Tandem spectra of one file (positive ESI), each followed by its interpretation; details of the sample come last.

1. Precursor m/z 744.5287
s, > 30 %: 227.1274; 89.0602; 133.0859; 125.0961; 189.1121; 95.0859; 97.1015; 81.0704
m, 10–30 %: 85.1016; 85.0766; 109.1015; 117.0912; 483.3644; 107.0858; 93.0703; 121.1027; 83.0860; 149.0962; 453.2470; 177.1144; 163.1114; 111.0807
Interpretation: Fragments with one fitting formula: 163.1114 C11H15O+, 117.0912 C6H13O2+, 111.0807 C7H11O+, 109.1015 C8H13+, 107.0858 C8H11+, 97.1015 C7H13+, 95.0859 C7H11+, 93.0703 C7H9+, 89.0602 C4H9O2+, 85.1016 C6H13+, 85.0766 C4H9N2+, 83.0860 C6H11+, 81.0704 C6H9+. Formula: undetermined. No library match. It comes off at 5.9 min.

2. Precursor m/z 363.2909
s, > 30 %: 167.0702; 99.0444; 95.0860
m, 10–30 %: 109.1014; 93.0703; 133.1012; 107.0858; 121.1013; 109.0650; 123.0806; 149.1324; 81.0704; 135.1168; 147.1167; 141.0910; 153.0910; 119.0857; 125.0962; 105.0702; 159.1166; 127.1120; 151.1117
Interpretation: Best ion formula, uncertain: C23H39O3+. It comes off at 4.2 min.
Annotated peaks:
81.0704 = C6H9+
93.0703 = C7H9+
95.0860 = C7H11+
99.0444 = C5H7O2+
105.0702 = C8H9+
107.0858 = C8H11+
109.0650 = C7H9O+
109.1014 = C8H13+
119.0857 = C9H11+
127.1120 = C8H15O+
135.1168 = C10H15+
141.0910 = C8H13O2+
147.1167 = C11H15+
149.1324 = C11H17+
151.1117 = C10H15O+
159.1166 = C12H15+
167.0702 = C9H11O3+

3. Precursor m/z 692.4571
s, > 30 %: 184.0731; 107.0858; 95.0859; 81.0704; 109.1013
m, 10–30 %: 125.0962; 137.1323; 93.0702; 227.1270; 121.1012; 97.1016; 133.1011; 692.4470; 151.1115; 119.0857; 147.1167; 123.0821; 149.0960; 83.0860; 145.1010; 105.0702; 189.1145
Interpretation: Fragments with one fitting formula: 151.1115 C10H15O+, 147.1167 C11H15+, 145.1010 C11H13+, 137.1323 C10H17+, 119.0857 C9H11+, 109.1013 C8H13+, 107.0858 C8H11+, 105.0702 C8H9+, 97.1016 C7H13+, 95.0859 C7H11+, 93.0702 C7H9+, 83.0860 C6H11+, 81.0704 C6H9+. Formula: undetermined. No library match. It comes off at 5.6 min.

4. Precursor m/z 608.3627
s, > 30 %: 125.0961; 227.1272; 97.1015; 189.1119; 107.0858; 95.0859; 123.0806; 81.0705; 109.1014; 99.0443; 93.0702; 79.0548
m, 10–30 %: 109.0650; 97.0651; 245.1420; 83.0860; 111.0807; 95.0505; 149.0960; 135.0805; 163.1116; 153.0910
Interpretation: Best ion formula, uncertain: C29H54NO12+. It comes off at 4.7 min.
Annotated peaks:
79.0548 = C6H7+
81.0705 = C6H9+
83.0860 = C6H11+
93.0702 = C7H9+
95.0859 = C7H11+
97.0651 = C6H9O+
97.1015 = C7H13+
99.0443 = C5H7O2+
107.0858 = C8H11+
109.0650 = C7H9O+
109.1014 = C8H13+
111.0807 = C7H11O+
163.1116 = C11H15O+
189.1119 = C9H17O4+
227.1272 = C12H19O4+

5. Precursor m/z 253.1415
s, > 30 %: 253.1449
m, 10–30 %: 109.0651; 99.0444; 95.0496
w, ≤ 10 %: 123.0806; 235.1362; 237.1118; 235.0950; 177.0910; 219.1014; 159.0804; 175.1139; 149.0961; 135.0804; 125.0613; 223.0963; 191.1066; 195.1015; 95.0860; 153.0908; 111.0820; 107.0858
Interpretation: Fragments with one fitting formula: 99.0444 C5H7O2+, 95.0860 C7H11+. Formula: undetermined. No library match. It comes off at 2.1 min.

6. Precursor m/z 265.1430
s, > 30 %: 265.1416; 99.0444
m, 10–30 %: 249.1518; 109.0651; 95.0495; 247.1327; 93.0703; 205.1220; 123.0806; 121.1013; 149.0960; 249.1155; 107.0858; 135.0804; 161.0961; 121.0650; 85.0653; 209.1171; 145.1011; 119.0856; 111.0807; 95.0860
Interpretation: Precursor loses H2O to 247.1327, C2H4O2 to 205.1220, C6H10O4 to 119.0856. Fragments with one fitting formula: 145.1011 C11H13+, 121.0650 C8H9O+, 119.0856 C9H11+, 111.0807 C7H11O+, 109.0651 C7H9O+, 107.0858 C8H11+, 99.0444 C5H7O2+, 95.0860 C7H11+, 95.0495 C6H7O+, 93.0703 C7H9+, 85.0653 C5H9O+. Formula: undetermined. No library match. It comes off at 3.1 min.

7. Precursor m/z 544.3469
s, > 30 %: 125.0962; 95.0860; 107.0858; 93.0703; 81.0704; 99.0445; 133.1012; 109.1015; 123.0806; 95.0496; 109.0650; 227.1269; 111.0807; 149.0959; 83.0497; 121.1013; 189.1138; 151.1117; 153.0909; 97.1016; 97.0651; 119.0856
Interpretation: Best ion formula, uncertain: C28H50NO9+. Another ion of the same compound would help confirm this. It comes off at 5.0 min.
Annotated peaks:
81.0704 = C6H9+
83.0497 = C5H7O+
93.0703 = C7H9+
95.0496 = C6H7O+
95.0860 = C7H11+
97.0651 = C6H9O+
97.1016 = C7H13+
99.0445 = C5H7O2+
107.0858 = C8H11+
109.0650 = C7H9O+
109.1015 = C8H13+
111.0807 = C7H11O+
119.0856 = C9H11+
151.1117 = C10H15O+
227.1269 = C12H19O4+

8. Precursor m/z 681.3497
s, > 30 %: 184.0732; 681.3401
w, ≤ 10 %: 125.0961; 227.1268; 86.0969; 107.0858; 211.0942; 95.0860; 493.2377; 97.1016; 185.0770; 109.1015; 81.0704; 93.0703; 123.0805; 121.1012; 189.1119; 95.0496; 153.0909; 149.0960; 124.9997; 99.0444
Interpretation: Fragments with one fitting formula: 109.1015 C8H13+, 107.0858 C8H11+, 97.1016 C7H13+, 95.0860 C7H11+, 86.0969 C5H12N+, 81.0704 C6H9+. Formula: undetermined. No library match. It comes off at 4.8 min.

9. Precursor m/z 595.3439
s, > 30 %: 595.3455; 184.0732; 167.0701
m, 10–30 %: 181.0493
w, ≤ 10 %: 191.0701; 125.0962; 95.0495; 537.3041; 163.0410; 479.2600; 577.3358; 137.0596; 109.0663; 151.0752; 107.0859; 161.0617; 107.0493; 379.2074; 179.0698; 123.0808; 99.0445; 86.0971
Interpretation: Fragments with one fitting formula: 107.0859 C8H11+, 107.0493 C7H7O+, 99.0445 C5H7O2+, 95.0495 C6H7O+, 86.0971 C5H12N+. Formula: undetermined. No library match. It comes off at 3.5 min.

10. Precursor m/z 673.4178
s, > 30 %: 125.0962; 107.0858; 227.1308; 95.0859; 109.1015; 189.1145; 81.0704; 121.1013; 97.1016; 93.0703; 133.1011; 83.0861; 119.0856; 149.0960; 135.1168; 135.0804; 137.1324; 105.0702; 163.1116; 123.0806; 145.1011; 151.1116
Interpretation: Fragments with one fitting formula: 163.1116 C11H15O+, 151.1116 C10H15O+, 145.1011 C11H13+, 137.1324 C10H17+, 135.1168 C10H15+, 119.0856 C9H11+, 109.1015 C8H13+, 107.0858 C8H11+, 105.0702 C8H9+, 97.1016 C7H13+, 95.0859 C7H11+, 93.0703 C7H9+, 83.0861 C6H11+, 81.0704 C6H9+. Formula: undetermined. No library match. It comes off at 5.1 min.

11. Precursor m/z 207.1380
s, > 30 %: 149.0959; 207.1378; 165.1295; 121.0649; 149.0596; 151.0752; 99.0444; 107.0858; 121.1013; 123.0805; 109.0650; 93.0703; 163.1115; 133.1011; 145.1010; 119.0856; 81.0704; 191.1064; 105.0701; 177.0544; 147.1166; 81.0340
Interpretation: C13H19O2+; most likely C13H18O2 as [M+H]+. No structure assigned. It comes off at 2.9 min.
Ranked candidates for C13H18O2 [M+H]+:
4-Oxo-b-ionone, CC(=O)C=CC1=C(C)C(=O)CCC1(C)C: 0.07
CC1=CCC2(O1)C(C)=CC(=O)CC2(C)C: 0.06
3,5,5-trimethyl-4-[(E)-3-oxobut-1-enyl]cyclohex-3-en-1-one, CC(=O)C=CC1=C(C)CC(=O)CC1(C)C: 0.05
other: 0.82
Annotated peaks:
81.0340 = C5H5O+
81.0704 = C6H9+
93.0703 = C7H9+
99.0444 = C5H7O2+
105.0701 = C8H9+
107.0858 = C8H11+
109.0650 = C7H9O+ loss of C6H10O
119.0856 = C9H11+ loss of C4H8O2
121.0649 = C8H9O+ loss of C5H10O
145.1010 = C11H13+ loss of C2H6O2
147.1166 = C11H15+ loss of C2H4O2
149.0596 = C9H9O2+ loss of C4H10
151.0752 = C9H11O2+ loss of C4H8
163.1115 = C11H15O+ loss of C2H4O
191.1064 = C12H15O2+ loss of CH4
207.1378 = C13H19O2+ (precursor)

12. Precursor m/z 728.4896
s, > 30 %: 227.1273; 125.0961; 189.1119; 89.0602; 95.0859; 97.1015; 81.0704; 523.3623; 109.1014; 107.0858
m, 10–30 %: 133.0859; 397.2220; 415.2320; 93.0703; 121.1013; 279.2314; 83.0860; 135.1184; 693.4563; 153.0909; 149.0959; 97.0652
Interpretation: Best ion formula, uncertain: C39H70NO11+. It comes off at 5.6 min.
Annotated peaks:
81.0704 = C6H9+
83.0860 = C6H11+
93.0703 = C7H9+
95.0859 = C7H11+
97.0652 = C6H9O+
97.1015 = C7H13+
107.0858 = C8H11+
109.1014 = C8H13+
189.1119 = C9H17O4+
227.1273 = C12H19O4+
279.2314 = C18H31O2+
397.2220 = C21H33O7+
415.2320 = C21H35O8+
523.3623 = C30H51O7+
693.4563 = C39H65O10+ loss of H2O + NH3

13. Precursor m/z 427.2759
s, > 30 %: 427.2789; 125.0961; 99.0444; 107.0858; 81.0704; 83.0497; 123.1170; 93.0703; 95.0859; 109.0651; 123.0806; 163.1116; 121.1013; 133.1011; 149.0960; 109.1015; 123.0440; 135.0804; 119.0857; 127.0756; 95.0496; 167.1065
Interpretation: Fragments with one fitting formula: 163.1116 C11H15O+, 127.0756 C7H11O2+, 123.1170 C9H15+, 123.0440 C7H7O2+, 119.0857 C9H11+, 109.1015 C8H13+, 109.0651 C7H9O+, 107.0858 C8H11+, 99.0444 C5H7O2+, 95.0859 C7H11+, 95.0496 C6H7O+, 93.0703 C7H9+, 83.0497 C5H7O+, 81.0704 C6H9+. Formula: undetermined. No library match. It comes off at 4.0 min.

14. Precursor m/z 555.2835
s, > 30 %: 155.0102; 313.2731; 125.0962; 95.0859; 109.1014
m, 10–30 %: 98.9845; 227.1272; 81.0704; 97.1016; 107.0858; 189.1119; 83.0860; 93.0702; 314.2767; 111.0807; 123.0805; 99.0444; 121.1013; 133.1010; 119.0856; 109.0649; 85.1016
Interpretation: Fragments with one fitting formula: 119.0856 C9H11+, 111.0807 C7H11O+, 109.1014 C8H13+, 109.0649 C7H9O+, 107.0858 C8H11+, 99.0444 C5H7O2+, 97.1016 C7H13+, 95.0859 C7H11+, 93.0702 C7H9+, 85.1016 C6H13+, 83.0860 C6H11+, 81.0704 C6H9+. Formula: undetermined. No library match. It comes off at 5.2 min.

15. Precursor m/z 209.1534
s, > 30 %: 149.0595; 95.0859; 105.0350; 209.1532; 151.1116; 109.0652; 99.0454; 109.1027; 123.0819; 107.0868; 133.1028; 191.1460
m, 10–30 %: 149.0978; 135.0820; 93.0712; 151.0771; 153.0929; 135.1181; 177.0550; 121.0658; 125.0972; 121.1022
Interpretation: Ion formula C13H21O2+; adduct and structure open. A better scan would help confirm this. It comes off at 0.3 min.

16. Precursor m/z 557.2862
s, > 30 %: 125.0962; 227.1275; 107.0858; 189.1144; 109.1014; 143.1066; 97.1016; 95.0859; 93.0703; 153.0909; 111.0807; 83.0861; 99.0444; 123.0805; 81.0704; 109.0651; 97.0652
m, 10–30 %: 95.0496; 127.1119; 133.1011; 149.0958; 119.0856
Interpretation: Fragments with one fitting formula: 143.1066 C8H15O2+, 127.1119 C8H15O+, 119.0856 C9H11+, 111.0807 C7H11O+, 109.1014 C8H13+, 109.0651 C7H9O+, 107.0858 C8H11+, 99.0444 C5H7O2+, 97.1016 C7H13+, 97.0652 C6H9O+, 95.0859 C7H11+, 95.0496 C6H7O+, 93.0703 C7H9+, 83.0861 C6H11+, 81.0704 C6H9+. Ranked ion formulas (unconfirmed): C30H41N2O8+, score 0.09. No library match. It comes off at 4.6 min.

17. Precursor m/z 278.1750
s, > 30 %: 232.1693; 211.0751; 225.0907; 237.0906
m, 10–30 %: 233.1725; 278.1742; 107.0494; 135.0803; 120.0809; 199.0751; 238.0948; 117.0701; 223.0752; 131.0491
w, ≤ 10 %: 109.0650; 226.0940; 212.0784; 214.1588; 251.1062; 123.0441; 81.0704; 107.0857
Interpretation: C16H24NO3+; most likely C16H23NO3 as [M+H]+. No structure assigned. Some main peaks are unassigned, so the spectrum may be mixed. It comes off at 3.1 min.

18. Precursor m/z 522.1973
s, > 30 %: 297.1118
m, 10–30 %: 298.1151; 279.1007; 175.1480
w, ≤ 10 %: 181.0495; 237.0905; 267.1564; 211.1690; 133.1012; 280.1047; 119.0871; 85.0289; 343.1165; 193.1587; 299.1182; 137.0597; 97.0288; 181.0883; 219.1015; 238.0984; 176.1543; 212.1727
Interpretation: Best ion formula, uncertain: C25H32NO11+. It comes off at 2.7 min.
Annotated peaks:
175.1480 = C13H19+
181.0495 = C9H9O4+
211.1690 = C13H23O2+
237.0905 = C16H13O2+
279.1007 = C18H15O3+
297.1118 = C18H17O4+

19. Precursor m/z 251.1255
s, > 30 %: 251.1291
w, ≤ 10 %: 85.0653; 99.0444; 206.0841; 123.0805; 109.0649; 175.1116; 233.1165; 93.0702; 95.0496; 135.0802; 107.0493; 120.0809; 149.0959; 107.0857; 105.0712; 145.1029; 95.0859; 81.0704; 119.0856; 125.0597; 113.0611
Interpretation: Fragments with one fitting formula: 125.0597 C7H9O2+, 120.0809 C8H10N+, 109.0649 C7H9O+, 107.0857 C8H11+, 99.0444 C5H7O2+, 95.0859 C7H11+, 95.0496 C6H7O+, 93.0702 C7H9+, 85.0653 C5H9O+, 81.0704 C6H9+. Formula: undetermined. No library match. It comes off at 2.3 min.

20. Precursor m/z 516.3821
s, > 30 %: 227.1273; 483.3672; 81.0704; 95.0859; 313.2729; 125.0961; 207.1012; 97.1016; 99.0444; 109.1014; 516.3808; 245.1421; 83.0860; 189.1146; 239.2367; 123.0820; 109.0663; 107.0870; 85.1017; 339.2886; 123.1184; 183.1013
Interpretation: Fragments with one fitting formula: 109.1014 C8H13+, 99.0444 C5H7O2+, 97.1016 C7H13+, 95.0859 C7H11+, 85.1017 C6H13+, 83.0860 C6H11+, 81.0704 C6H9+. Formula: undetermined. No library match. It comes off at 5.9 min.

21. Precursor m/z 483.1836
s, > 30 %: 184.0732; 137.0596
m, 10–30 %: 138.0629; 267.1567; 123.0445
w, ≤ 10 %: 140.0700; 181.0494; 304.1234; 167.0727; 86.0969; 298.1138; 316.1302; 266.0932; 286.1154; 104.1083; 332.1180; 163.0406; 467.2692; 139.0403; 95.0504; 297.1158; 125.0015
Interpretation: Fragments with one fitting formula: 123.0445 C7H7O2+, 86.0969 C5H12N+. Formula: undetermined. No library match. It comes off at 2.3 min.

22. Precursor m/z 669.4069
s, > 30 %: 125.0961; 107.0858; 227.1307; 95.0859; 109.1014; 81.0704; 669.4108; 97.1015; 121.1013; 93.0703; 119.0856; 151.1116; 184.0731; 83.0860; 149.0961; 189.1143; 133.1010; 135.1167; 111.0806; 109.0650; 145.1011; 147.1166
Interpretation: Fragments with one fitting formula: 151.1116 C10H15O+, 147.1166 C11H15+, 145.1011 C11H13+, 135.1167 C10H15+, 119.0856 C9H11+, 111.0806 C7H11O+, 109.1014 C8H13+, 109.0650 C7H9O+, 107.0858 C8H11+, 97.1015 C7H13+, 95.0859 C7H11+, 93.0703 C7H9+, 83.0860 C6H11+, 81.0704 C6H9+. Formula: undetermined. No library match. It comes off at 5.2 min.

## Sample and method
Source given for the study: drinking fountain
MS platform: Q Exactive
Preparation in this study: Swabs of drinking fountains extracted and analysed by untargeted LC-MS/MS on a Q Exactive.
Material: drinking fountain swab
Setting: public drinking fountain
Project: Wide MS Course Human Habitat Group 5
